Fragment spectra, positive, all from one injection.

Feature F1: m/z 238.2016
[(102.092, 100)|(193.144, 49) <C9H21O4+>|(117.091, 48) <C6H13O2+>|(206.082, 22)|(200.165, 12)|(121.023, 8)|(93.028, 7)|(175.133, 7) <C9H19O3+>|(238.202, 4) <C11H28NO4+ (precursor)>]
Interpretation: Ion formula probably C11H28NO4+. This spectrum alone may not be enough to confirm it. (p = 0.73). Eluted at 203 s.

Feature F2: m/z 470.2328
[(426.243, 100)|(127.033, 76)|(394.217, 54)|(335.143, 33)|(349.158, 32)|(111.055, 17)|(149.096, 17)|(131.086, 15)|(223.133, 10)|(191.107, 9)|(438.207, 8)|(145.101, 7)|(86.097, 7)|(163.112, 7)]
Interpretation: Losses from the precursor: CO2 to 426.243. By mass alone: 163.112 C11H15O+, 149.096 C10H13O+, 145.101 C11H13+, 131.086 C10H11+, 111.055 C5H7N2O+, 86.097 C5H12N+. Tentative formulas, best first: C22H36N3O6S+, score 0.11. Eluted at 204 s.

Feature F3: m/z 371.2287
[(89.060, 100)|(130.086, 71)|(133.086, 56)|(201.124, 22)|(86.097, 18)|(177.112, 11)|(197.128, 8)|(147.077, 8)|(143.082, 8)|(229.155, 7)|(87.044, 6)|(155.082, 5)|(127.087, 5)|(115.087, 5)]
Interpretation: By mass alone: 155.082 C7H11N2O2+, 147.077 C5H11N2O3+, 143.082 C6H11N2O2+, 130.086 C6H12NO2+, 127.087 C6H11N2O+, 115.087 C5H11N2O+, 89.060 C4H9O2+, 87.044 C4H7O2+, 86.097 C5H12N+. Tentative formulas, best first: C17H31N4O5+, score 0.17. Eluted at 204 s.

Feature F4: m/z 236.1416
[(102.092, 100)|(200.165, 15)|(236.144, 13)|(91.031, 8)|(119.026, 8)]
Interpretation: Losses from the precursor: HCl to 200.165. By mass alone: 102.092 C5H12NO+. Eluted at 207 s.

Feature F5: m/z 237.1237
[(120.081, 100) <C8H10N+>|(180.102, 56) <C10H14NO2+>|(177.103, 31) <C10H13N2O+>|(102.092, 6) <C5H12NO+>|(103.095, 5)]
Interpretation: Likely methyl (2S)-2-[(2-aminoacetyl)amino]-3-phenylpropanoate, COC(=O)C(Cc1ccccc1)NC(=O)CN or a close isomer (C12H16N2O3, [M+H]+). (p = 0.74). Eluted at 208 s.
Candidates for C12H16N2O3 [M+H]+, with the chance of each: methyl (2S)-2-[(2-aminoacetyl)amino]-3-phenylpropanoate, COC(=O)C(Cc1ccccc1)NC(=O)CN, p=0.74 | none of these, p=0.26

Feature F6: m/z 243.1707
[(243.171, 100) <C12H23N2O3+ (precursor)>|(130.086, 26) <C6H12NO2+>|(146.118, 25) <C7H16NO2+>|(86.097, 14) <C5H12N+>|(185.081, 9)|(183.149, 8) <C10H19N2O+>|(165.091, 8) <C10H13O2+>|(207.102, 8)|(179.107, 7) <C11H15O2+>|(97.065, 7) <C6H9O+>|(137.060, 5)|(165.055, 5)|(119.086, 5) <C9H11+>|(139.076, 4) <C8H11O2+>]
Interpretation: Likely formula C12H22N2O3 ([M+H]+, ion C12H23N2O3+). Class: Carboxylic acids and derivatives. This scan alone may not settle the call. (p = 0.86). Eluted at 211 s.

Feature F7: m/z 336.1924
[(120.081, 100) <C8H10N+>|(219.150, 29) <C13H19N2O+>|(86.097, 23) <C5H12N+>|(318.132, 19)|(191.118, 14) <C11H15N2O+>|(237.124, 12) <C12H17N2O3+>|(233.165, 8) <C14H21N2O+>|(247.144, 7) <C14H19N2O2+>|(115.076, 4) <C6H11O2+>|(223.110, 4)]
Interpretation: [M+H]+ of C17H25N3O4; a weak lead is Ala-Val-Phe, CC(N)C(=O)NC(C(=O)NC(Cc1ccccc1)C(=O)O)C(C)C or something close to it. (p = 0.50). Eluted at 212 s.

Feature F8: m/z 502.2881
[(173.129, 100) <C8H17N2O2+>|(86.097, 83) <C5H12N+>|(242.114, 46) <C10H16N3O4+>|(201.123, 43) <C9H17N2O3+>|(173.092, 41) <C7H13N2O3+>|(145.097, 38) <C6H13N2O2+>|(260.124, 25) <C10H18N3O5+>|(330.203, 23) <C15H28N3O5+>|(116.071, 19) <C5H10NO2+>|(129.102, 17) <C6H13N2O+>|(355.197, 15)|(215.139, 15) <C10H19N2O3+>|(243.170, 14) <C12H23N2O3+>|(502.285, 13) <C22H40N5O8+ (precursor)>]
Interpretation: Likely formula C22H39N5O8 ([M+H]+, ion C22H40N5O8+). (p = 0.82). Eluted at 214 s.

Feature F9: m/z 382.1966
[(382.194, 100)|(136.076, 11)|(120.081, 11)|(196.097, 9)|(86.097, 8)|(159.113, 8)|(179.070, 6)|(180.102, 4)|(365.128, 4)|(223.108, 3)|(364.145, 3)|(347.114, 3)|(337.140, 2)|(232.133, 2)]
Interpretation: Tentative formulas, best first: C18H28N3O6+, score 0.78. The first would be C18H27N3O6 as [M+H]+. If C18H28N3O6+: fragments: 337.140 C16H21N2O6+, 232.133 C14H18NO2+, 223.108 C11H15N2O3+, 196.097 C10H14NO3+, 180.102 C10H14NO2+, 179.070 C10H11O3+, 159.113 C7H15N2O2+, 136.076 C8H10NO+, 120.081 C8H10N+, 86.097 C5H12N+. Eluted at 214 s.

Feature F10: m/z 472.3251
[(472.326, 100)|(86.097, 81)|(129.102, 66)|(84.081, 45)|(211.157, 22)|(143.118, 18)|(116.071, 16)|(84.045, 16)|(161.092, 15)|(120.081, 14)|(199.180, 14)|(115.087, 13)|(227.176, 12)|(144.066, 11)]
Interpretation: By mass alone: 161.092 C6H13N2O3+, 144.066 C6H10NO3+, 143.118 C7H15N2O+, 129.102 C6H13N2O+, 120.081 C8H10N+, 116.071 C5H10NO2+, 115.087 C5H11N2O+, 86.097 C5H12N+, 84.081 C5H10N+, 84.045 C4H6NO+. Eluted at 215 s.

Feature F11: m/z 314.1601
[(148.061, 100) <C5H10NO4+ from *NC(CCC(=O)O)C(=O)O>|(243.171, 67)|(93.070, 59) <C7H9+>|(121.101, 43)|(141.102, 37)|(130.050, 37) <C5H8NO3+>|(86.097, 30) <C5H12N+>|(84.045, 29) <C4H6NO+>|(169.098, 27)|(314.164, 19)|(103.075, 14) <C5H11O2+>|(102.055, 14) <C4H8NO2+>|(132.102, 11) <C6H14NO2+>|(75.044, 11) <C3H7O2+>]
Interpretation: Likely CC(=CCNC(CCC(=O)O)C(=O)O)CCC=C(C)C(=O)O (C15H23NO6, [M+H]+). (p = 0.75). Eluted at 216 s.
Candidates for C15H23NO6 [M+H]+, with the chance of each: CC(=CCNC(CCC(=O)O)C(=O)O)CCC=C(C)C(=O)O, p=0.75 | none of these, p=0.25

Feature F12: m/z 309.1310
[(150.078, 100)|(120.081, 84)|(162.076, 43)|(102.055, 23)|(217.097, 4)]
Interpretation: Tentative formulas, best first: C12H17N6O4+, score 0.62. The first would be C12H16N6O4 as [M+H]+. If C12H17N6O4+: main product ions: 162.076 C6H12NO4+, 150.078 C6H8N5+, 120.081 C8H10N+, 102.055 C4H8NO2+. Eluted at 217 s.

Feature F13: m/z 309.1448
[(150.078, 100)|(120.081, 60) <C8H10N+>|(162.076, 33) <C6H12NO4+>|(102.055, 16) <C4H8NO2+>]
Interpretation: Ion formula probably C15H21N2O5+. (p = 0.55). Eluted at 217 s.
Candidates for C15H20N2O5 [M+H]+, with the chance of each: NC(Cc1ccccc1)C(=O)NC(CCCC(=O)O)C(=O)O (in silico), p=0.10 | none of these, p=0.90

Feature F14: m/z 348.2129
[(86.097, 100) <C5H12N+>|(169.134, 97) <C9H17N2O+>|(130.086, 96) <C6H12NO2+>|(146.118, 82) <C7H16NO2+>|(217.137, 71)|(175.108, 65) <C7H15N2O3+>|(203.103, 59) <C8H15N2O4+>|(104.053, 41)|(157.098, 39) <C7H13N2O2+>|(286.176, 37) <C13H24N3O4+>|(348.217, 31) <C15H30N3O6+ (precursor)>|(235.113, 22)|(247.165, 19) <C11H23N2O4+>|(112.076, 18) <C6H10NO+>]
Interpretation: Ion formula probably C15H30N3O6+. (p = 0.57). Eluted at 217 s.

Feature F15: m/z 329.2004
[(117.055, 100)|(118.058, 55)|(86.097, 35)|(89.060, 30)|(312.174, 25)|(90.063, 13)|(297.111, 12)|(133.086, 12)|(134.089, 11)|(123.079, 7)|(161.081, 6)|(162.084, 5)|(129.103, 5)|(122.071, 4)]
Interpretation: Losses from the precursor: NH3 to 312.174. By mass alone: 117.055 C5H9O3+, 89.060 C4H9O2+, 86.097 C5H12N+. Eluted at 218 s.

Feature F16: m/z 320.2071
[(239.128, 100) <C13H19O4+>|(253.107, 92)|(207.102, 72) <C12H15O3+>|(151.076, 66) <C9H11O2+>|(221.117, 61) <C13H17O3+>|(257.140, 49)|(97.065, 47) <C6H9O+>|(115.076, 41) <C6H11O2+>|(189.091, 40) <C12H13O2+>|(110.097, 39) <C7H12N+>|(123.081, 38)|(271.118, 37)|(147.080, 35) <C10H11O+>|(253.071, 33)]
Interpretation: Ion formula probably C15H30NO6+. Another ion of the same compound would help confirm this. (p = 0.71). Eluted at 218 s.

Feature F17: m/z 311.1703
[(117.055, 100) <C5H9O3+>|(89.060, 25) <C4H9O2+>|(133.086, 11)]
Interpretation: Tentatively COC(=O)COCCOCCOCCOCCOCCO (C13H26O8, [M+H]+). (p = 0.62). Eluted at 221 s.
Candidates for C13H26O8 [M+H]+, with the chance of each: COC(=O)COCCOCCOCCOCCOCCO, p=0.62 | none of these, p=0.38

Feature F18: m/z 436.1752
[(116.071, 100) <C5H10NO2+>|(289.122, 88) <C12H21N2O4S+>|(84.045, 43) <C4H6NO+>|(167.082, 28) <C8H11N2O2+>|(273.109, 26) <C11H17N2O6+>|(164.074, 25) <C6H14NO2S+>|(227.103, 24) <C10H15N2O4+>|(98.060, 23) <C5H8NO+>|(176.092, 17) <C7H14NO4+>|(86.097, 17) <C5H12N+>|(229.101, 16) <C10H17N2O2S+>|(104.053, 16) <C4H10NS+>|(181.097, 14) <C9H13N2O2+>|(275.106, 14) <C11H19N2O4S+>]
Interpretation: Ion formula probably C17H30N3O8S+. (p = 0.57). Eluted at 223 s.

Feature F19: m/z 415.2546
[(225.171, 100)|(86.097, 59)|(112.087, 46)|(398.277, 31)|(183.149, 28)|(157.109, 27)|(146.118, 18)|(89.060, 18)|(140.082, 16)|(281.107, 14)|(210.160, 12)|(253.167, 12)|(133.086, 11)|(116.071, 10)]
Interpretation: By mass alone: 157.109 C6H13N4O+, 146.118 C7H16NO2+, 140.082 C6H10N3O+, 116.071 C5H10NO2+, 112.087 C5H10N3+, 89.060 C4H9O2+, 86.097 C5H12N+. Eluted at 225 s.

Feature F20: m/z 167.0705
[(167.070, 100) <C9H11O3+ (precursor)>|(84.960, 58)|(139.076, 19) <C8H11O2+>|(107.049, 14) <C7H7O+>|(125.060, 13) <C7H9O2+>|(111.081, 13) <C7H11O+>|(121.065, 12) <C8H9O+>|(121.101, 11)|(107.086, 10)|(102.970, 10)|(149.060, 9) <C9H9O2+>|(99.044, 9) <C5H7O2+>|(79.055, 8) <C6H7+>|(93.070, 7) <C7H9+>]
Interpretation: The ion is C9H11O3+. (p = 1.00). Eluted at 226 s.

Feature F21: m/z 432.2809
[(89.060, 100) <C4H9O2+>|(86.097, 99)|(133.086, 65)|(217.155, 33)|(116.071, 32)|(120.081, 31)|(157.134, 24)|(185.129, 23)|(415.255, 23) <C18H39O10+>|(177.112, 22) <C8H17O4+>|(171.113, 19)|(129.102, 17)|(143.118, 17)|(284.198, 17)]
Interpretation: The ion is C18H42NO10+. Class: Organooxygen compounds. This scan alone may not settle the call. (p = 0.98). Eluted at 227 s.

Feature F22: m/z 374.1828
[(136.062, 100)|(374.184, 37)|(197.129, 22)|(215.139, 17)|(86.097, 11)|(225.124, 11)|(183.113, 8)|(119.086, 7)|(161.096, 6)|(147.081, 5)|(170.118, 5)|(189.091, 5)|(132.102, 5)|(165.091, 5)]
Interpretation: By mass alone: 170.118 C9H16NO2+, 136.062 C5H6N5+, 119.086 C9H11+, 86.097 C5H12N+. Tentative formulas, best first: C18H24N5O4+, score 0.37. Eluted at 227 s.

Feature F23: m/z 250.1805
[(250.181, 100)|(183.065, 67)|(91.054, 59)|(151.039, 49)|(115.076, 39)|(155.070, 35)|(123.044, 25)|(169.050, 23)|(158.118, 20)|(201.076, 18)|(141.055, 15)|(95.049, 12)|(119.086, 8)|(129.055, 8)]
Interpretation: The ion is C15H24NO2+. This scan alone may not settle the call. Eluted at 228 s.

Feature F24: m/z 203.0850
[(169.097, 100) <C8H13N2O2+>|(203.085, 97) <C8H15N2O2S+ (precursor)>|(170.105, 88)|(111.092, 34) <C6H11N2+>|(125.060, 24) <C7H9O2+>|(111.044, 19) <C6H7O2+>|(143.071, 18)|(97.065, 12) <C6H9O+>|(171.066, 12)|(153.055, 11)|(128.071, 8) <C6H10NO2+>|(157.086, 8)|(83.049, 7) <C5H7O+>|(167.107, 5)]
Interpretation: Ion formula probably C8H15N2O2S+. (p = 0.72). Eluted at 231 s.

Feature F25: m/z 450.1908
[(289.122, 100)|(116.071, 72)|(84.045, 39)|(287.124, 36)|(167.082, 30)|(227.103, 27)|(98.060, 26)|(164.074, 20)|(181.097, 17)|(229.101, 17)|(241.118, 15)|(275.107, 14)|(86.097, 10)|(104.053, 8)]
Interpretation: Tentative formulas, best first: C18H32N3O8S+, score 0.87. The first would be C18H31N3O8S as [M+H]+. If C18H32N3O8S+: peaks explained: 289.122 C12H21N2O4S+, 287.124 C12H19N2O6+, 275.107 C11H19N2O4S+, 241.118 C11H17N2O4+, 227.103 C10H15N2O4+, 181.097 C9H13N2O2+, 167.082 C8H11N2O2+, 164.074 C6H14NO2S+, 116.071 C5H10NO2+, 104.053 C4H10NS+, 98.060 C5H8NO+, 86.097 C5H12N+, 84.045 C4H6NO+. Eluted at 231 s.

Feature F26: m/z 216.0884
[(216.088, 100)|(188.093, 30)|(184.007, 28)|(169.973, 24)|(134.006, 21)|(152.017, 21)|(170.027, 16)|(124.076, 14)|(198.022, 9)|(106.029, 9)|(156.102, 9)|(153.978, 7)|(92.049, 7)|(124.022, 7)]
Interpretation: Losses from the precursor: CO to 188.093. By mass alone: 156.102 C8H14NO2+, 124.076 C7H10NO+, 92.049 C6H6N+. Eluted at 232 s.

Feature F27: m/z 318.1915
[(99.044, 100) <C5H7O2+>|(209.118, 86) <C12H17O3+>|(227.128, 82) <C12H19O4+>|(169.086, 64) <C9H13O3+>|(123.081, 62)|(283.118, 59)|(191.107, 59) <C12H15O2+>|(97.065, 57) <C6H9O+>|(251.092, 51)|(223.096, 50) <C12H15O4+>|(139.076, 49) <C8H11O2+>|(109.065, 41) <C7H9O+>|(163.075, 41) <C10H11O2+>|(265.109, 40)]
Interpretation: The ion is C15H28NO6+. This scan alone may not settle the call. (p = 0.91). Eluted at 233 s.

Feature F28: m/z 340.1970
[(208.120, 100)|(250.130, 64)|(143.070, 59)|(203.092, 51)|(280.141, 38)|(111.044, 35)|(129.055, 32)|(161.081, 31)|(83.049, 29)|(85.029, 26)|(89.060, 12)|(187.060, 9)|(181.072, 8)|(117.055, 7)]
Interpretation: By mass alone: 161.081 C7H13O4+, 129.055 C6H9O3+, 117.055 C5H9O3+, 111.044 C6H7O2+, 89.060 C4H9O2+, 85.029 C4H5O2+, 83.049 C5H7O+. Eluted at 233 s.

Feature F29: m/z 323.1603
[(176.092, 100) <C7H14NO4+>|(120.081, 93) <C8H10N+>|(144.066, 42) <C6H10NO3+>|(116.071, 23) <C5H10NO2+>|(84.045, 15) <C4H6NO+>|(323.161, 12) <C16H23N2O5+ (precursor)>|(158.081, 11) <C7H12NO3+>|(159.065, 6) <C7H11O4+>|(263.140, 6) <C14H19N2O3+>|(186.091, 5) <C12H12NO+>]
Interpretation: Likely COC(=O)CCC(NC(=O)C(N)Cc1ccccc1)C(=O)OC or a close isomer (C16H22N2O5, [M+H]+). (p = 0.73). Eluted at 237 s.
Candidates for C16H22N2O5 [M+H]+, with the chance of each: COC(=O)CCC(NC(=O)C(N)Cc1ccccc1)C(=O)OC, p=0.73 | none of these, p=0.27

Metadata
Source: Pseudo-nitzschia cuspidata
Instrument: Q Exactive
Sample metadata: treatment: jasmonic acid; method: Q Exactive
Title: 220420 PcuspJA EnvMetabOrbi
Accession: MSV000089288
